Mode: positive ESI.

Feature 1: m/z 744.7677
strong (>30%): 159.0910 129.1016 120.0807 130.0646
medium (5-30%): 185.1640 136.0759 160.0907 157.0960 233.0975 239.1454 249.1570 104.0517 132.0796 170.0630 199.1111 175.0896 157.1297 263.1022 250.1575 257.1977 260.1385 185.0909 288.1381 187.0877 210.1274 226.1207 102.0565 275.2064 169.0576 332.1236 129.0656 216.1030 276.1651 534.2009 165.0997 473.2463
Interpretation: Low-mass fragments fit 159.0910 C10H11N2+, 130.0646 C9H8N+, 120.0807 C8H10N+. Commonly read as 159.0910 (tryptophan immonium), 130.0646 (indole methylene), 120.0807 (phenylalanine immonium), though other structures fit. No formula scored well. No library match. tR 365 s.

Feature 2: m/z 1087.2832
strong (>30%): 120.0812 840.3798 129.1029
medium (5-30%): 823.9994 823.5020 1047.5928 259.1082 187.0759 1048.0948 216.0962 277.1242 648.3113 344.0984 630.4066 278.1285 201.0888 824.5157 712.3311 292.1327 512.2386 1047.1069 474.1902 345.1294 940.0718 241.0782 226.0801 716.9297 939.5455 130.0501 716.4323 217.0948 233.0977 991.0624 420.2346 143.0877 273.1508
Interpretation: Low-mass fragments fit 129.1029 C6H13N2O+, 120.0812 C8H10N+. Commonly read as 120.0812 (phenylalanine immonium), though other structures fit. No formula scored well. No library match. tR 403 s.

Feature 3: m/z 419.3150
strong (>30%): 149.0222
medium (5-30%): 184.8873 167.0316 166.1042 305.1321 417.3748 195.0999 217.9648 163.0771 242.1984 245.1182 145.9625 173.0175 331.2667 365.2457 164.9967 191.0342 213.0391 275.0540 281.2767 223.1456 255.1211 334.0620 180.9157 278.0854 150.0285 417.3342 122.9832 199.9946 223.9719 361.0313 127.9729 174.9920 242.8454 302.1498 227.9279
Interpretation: Ion formula probably C26H43O4+. tR 794 s.

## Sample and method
Mass spectrometer: maXis
Sample: method: aqueous extract, maXis; run type: blank
Project: Human dataset
Repository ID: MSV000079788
